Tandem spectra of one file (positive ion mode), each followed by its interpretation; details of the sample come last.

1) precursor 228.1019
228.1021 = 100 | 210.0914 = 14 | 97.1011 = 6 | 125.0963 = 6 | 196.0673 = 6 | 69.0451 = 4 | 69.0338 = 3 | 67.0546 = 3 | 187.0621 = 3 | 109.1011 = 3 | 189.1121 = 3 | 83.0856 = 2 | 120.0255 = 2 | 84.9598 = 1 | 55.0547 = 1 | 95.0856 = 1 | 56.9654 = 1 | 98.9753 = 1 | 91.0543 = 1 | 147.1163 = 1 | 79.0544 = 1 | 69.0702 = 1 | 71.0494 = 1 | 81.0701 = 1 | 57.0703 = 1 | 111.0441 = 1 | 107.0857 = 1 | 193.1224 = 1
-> Composition C14H14NO2+; not identified further. Retention time: 3.2 min.

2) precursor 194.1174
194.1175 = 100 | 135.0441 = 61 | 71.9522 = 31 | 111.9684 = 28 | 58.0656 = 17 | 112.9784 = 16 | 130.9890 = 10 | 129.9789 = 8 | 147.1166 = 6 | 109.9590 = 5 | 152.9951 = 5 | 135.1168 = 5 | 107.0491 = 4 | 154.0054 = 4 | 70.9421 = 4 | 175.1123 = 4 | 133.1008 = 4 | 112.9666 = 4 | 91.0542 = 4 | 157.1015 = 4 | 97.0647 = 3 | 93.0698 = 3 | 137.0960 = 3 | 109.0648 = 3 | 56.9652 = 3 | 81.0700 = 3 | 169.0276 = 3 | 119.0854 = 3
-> Likely formula C11H16NO2 ([M]+, ion C11H16NO2+). Retention time: 3.2 min.

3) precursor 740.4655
89.0598 = 100 C4H9O2+ (piece *CCOCCO) | 133.0859 = 64 C6H13O3+ (piece *CCOCCOCCO) | 87.0441 = 35 C4H7O2+ | 103.0391 = 19 C4H7O3+ | 177.1122 = 13 C8H17O4+ (piece *CCOCCOCCOCCO) | 131.0706 = 5 C6H11O3+ | 698.9908 = 4 | 692.4828 = 3 | 70.0652 = 3 | 252.9924 = 3 | 73.0650 = 3 | 107.0708 = 3 | 87.0232 = 3 | 175.0965 = 3
-> Likely HO-PEG16-OH, OCCOCCOCCOCCOCCOCCOCCOCCOCCOCCOCCOCCOCCOCCOCCOCCO (C32H66O17, [M+NH4]+). Retention time: 3.3 min.
Candidates for C32H66O17 [M+NH4]+, with the chance of each: HO-PEG16-OH, OCCOCCOCCOCCOCCOCCOCCOCCOCCOCCOCCOCCOCCOCCOCCOCCO (0.83) | none of these (0.17)

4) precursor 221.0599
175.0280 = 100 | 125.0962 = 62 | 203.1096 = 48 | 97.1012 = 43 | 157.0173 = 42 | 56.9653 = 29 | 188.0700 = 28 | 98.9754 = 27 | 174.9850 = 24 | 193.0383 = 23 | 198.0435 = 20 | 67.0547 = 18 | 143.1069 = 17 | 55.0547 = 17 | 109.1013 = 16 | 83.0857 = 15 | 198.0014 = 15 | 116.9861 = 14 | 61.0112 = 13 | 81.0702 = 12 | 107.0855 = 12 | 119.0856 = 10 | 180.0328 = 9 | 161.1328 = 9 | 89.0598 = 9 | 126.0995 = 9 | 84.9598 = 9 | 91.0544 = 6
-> By mass alone: 89.0598 C4H9O2+, 83.0857 C6H11+, 81.0702 C6H9+, 67.0547 C5H7+, 55.0547 C4H7+. No confident formula. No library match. Retention time: 3.3 min.

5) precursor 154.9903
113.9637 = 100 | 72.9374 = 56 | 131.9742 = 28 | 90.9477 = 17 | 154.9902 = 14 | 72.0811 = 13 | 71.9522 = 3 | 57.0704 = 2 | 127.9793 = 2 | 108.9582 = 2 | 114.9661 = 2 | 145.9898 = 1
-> Likely inorganic or metal-containing ion. Retention time: 3.4 min.

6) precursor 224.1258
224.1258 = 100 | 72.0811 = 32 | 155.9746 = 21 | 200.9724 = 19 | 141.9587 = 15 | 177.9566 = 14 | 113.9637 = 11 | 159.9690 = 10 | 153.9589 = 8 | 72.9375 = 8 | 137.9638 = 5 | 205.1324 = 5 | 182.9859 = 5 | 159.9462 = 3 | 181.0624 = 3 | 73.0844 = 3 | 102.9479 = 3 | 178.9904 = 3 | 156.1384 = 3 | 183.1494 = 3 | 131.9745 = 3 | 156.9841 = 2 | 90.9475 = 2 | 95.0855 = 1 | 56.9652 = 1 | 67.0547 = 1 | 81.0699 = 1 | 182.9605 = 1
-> Likely inorganic or metal-containing ion. Retention time: 3.4 min.

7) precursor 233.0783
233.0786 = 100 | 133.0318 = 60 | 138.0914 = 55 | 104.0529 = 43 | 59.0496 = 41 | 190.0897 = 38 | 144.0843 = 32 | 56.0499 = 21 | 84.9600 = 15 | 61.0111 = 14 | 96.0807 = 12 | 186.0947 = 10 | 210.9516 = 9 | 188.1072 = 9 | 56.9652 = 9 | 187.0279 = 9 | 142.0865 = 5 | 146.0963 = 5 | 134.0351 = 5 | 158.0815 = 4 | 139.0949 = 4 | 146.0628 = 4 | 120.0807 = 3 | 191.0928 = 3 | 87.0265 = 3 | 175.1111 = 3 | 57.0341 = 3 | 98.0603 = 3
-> By mass alone: 158.0815 C7H12NO3+, 142.0865 C7H12NO2+, 98.0603 C5H8NO+, 96.0807 C6H10N+, 59.0496 C3H7O+, 57.0341 C3H5O+, 56.0499 C3H6N+. No confident formula. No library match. Retention time: 3.4 min.

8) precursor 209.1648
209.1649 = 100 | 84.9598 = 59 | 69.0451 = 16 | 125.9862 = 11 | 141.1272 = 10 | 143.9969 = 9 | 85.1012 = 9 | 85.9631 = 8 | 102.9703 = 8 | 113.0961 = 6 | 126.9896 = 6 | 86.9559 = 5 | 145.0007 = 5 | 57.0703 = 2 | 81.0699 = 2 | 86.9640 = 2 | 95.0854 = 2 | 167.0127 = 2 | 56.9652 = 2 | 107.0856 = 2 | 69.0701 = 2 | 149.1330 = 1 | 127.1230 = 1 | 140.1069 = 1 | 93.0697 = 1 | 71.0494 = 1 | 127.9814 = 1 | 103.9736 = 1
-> Tentative composition C12H21N2O+. Retention time: 3.5 min.

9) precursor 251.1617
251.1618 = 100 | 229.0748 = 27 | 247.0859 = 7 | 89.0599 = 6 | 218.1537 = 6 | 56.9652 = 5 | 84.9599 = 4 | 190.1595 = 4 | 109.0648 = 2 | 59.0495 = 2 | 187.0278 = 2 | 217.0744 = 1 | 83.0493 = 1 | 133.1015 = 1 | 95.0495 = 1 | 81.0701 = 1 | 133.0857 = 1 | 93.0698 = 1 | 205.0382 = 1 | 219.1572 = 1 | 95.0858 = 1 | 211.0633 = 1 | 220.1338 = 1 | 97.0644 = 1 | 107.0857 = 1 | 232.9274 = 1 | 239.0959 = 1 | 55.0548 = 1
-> By mass alone: 89.0599 C4H9O2+, 83.0493 C5H7O+, 59.0495 C3H7O+. Commonly read as 89.0599 (polyethylene glycol unit), though other structures fit. No confident formula. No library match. Retention time: 3.5 min.

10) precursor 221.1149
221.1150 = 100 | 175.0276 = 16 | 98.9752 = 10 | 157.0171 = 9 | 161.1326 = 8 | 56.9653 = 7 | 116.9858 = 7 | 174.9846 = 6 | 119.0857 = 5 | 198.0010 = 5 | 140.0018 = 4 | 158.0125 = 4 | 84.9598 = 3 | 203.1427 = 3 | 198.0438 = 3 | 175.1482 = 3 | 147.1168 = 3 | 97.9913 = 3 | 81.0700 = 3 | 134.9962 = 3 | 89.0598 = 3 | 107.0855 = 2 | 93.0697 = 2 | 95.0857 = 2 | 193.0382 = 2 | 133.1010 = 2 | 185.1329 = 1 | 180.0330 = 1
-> Tentative composition C11H18NaO3+. The call may need more than this one scan. Retention time: 3.6 min.

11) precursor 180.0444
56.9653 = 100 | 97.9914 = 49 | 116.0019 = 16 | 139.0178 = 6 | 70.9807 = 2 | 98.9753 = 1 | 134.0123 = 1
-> Probably not a sample metabolite as such: calcium adduct ion, CaC6H10N3O+. Retention time: 3.8 min.

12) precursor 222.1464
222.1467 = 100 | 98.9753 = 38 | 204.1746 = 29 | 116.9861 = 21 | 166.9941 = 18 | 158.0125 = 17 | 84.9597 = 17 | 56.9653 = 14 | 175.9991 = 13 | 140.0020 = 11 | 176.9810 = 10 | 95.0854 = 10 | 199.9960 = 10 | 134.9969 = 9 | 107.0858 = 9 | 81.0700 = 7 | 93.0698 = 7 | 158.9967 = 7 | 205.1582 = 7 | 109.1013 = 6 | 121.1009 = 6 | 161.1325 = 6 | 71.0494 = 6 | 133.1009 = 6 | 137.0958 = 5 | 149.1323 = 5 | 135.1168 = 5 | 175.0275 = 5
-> By mass alone: 109.1013 C8H13+, 95.0854 C7H11+, 81.0700 C6H9+, 71.0494 C4H7O+. No confident formula. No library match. Retention time: 3.8 min.

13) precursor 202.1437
114.1278 = 100 C7H16N+ (loss of C3H4O3) | 174.0907 = 20 | 160.1332 = 16 C8H18NO2+ (loss of C2H2O) | 156.1385 = 11 C9H18NO+ (loss of CH2O2) | 154.0756 = 5 | 56.9653 = 5 | 97.1012 = 4 | 115.1311 = 4 | 145.0695 = 4 | 81.0701 = 3 | 69.0702 = 3 | 150.0616 = 2 | 84.9598 = 2 | 55.0547 = 2 | 125.0541 = 2 | 95.0852 = 1 | 191.0594 = 1 | 124.0455 = 1 | 171.0671 = 1 | 121.1012 = 1 | 107.0854 = 1 | 59.0496 = 1 | 79.0545 = 1
-> Likely N-Acetylaminooctanoic acid, CCCCCCC(NC(C)=O)C(=O)O (C10H19NO3, [M+H]+). Retention time: 3.9 min.
Candidates for C10H19NO3 [M+H]+, with the chance of each: N-Acetylaminooctanoic acid, CCCCCCC(NC(C)=O)C(=O)O (0.71) | none of these (0.29)

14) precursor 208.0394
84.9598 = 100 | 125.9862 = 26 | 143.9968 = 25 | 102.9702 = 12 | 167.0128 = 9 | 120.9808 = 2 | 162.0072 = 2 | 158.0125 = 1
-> Probably not a sample metabolite as such: calcium adduct ion, CaC7H10N3O2+. Retention time: 3.9 min.

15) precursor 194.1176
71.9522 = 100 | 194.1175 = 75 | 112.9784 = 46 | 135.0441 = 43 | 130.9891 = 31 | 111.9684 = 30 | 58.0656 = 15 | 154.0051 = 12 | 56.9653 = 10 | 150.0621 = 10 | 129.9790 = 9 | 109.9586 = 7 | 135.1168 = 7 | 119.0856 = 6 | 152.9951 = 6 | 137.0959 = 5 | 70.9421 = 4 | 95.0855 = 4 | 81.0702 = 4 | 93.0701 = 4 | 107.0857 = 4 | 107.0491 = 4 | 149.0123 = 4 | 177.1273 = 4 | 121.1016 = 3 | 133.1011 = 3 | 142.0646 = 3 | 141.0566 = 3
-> Likely formula C11H16NO2 ([M]+, ion C11H16NO2+). Some main peaks are unassigned, so the spectrum may be mixed. Retention time: 3.9 min.

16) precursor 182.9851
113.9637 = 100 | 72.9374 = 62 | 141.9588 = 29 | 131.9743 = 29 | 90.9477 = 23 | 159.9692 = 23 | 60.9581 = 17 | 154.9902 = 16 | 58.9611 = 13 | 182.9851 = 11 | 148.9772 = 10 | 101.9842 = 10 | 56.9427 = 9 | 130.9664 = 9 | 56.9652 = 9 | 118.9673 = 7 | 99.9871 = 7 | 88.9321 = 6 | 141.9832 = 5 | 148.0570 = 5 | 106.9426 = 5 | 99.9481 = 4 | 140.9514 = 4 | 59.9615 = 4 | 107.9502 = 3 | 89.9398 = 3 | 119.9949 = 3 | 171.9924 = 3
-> Likely inorganic or metal-containing ion. Retention time: 3.9 min.

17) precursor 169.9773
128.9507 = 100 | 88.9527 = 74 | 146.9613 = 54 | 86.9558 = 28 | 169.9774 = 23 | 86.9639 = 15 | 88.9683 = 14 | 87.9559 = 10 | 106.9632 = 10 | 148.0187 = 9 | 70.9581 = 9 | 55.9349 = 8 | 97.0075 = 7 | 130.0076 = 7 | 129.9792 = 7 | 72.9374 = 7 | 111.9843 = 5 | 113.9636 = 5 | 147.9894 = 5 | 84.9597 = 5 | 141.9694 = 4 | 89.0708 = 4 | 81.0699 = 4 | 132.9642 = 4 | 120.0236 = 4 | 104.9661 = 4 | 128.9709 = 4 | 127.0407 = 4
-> Likely inorganic or metal-containing ion. Retention time: 3.9 min.

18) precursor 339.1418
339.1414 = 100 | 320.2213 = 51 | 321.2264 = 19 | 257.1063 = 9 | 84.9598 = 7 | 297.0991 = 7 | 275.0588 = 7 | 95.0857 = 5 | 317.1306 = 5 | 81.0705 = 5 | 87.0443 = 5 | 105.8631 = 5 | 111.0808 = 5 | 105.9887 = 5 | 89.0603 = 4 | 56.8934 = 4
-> By mass alone: 111.0808 C7H11O+, 95.0857 C7H11+, 89.0603 C4H9O2+, 87.0443 C4H7O2+, 81.0705 C6H9+. No confident formula. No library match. Retention time: 3.9 min.

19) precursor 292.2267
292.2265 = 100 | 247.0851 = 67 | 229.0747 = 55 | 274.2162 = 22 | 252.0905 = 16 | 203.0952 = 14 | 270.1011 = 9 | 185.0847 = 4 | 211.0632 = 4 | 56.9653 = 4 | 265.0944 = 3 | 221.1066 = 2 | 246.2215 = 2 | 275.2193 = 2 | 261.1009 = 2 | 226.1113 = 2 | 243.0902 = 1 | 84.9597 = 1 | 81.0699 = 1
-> Tentative composition C18H30NO2+. This scan alone may not settle the call. Some main peaks are unassigned, so the spectrum may be mixed. Retention time: 4.0 min.

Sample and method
Organism: Mus musculus
Acquired on: Q Exactive
Sample metadata: extract: methanol-water (4:1); strain: C57BL/6N; material: serum; method: C18 reverse phase, positive mode, Q Exactive; treatment: control (no sleep deprivation); health: healthy
Project: ONR Primary - plasma
Accession: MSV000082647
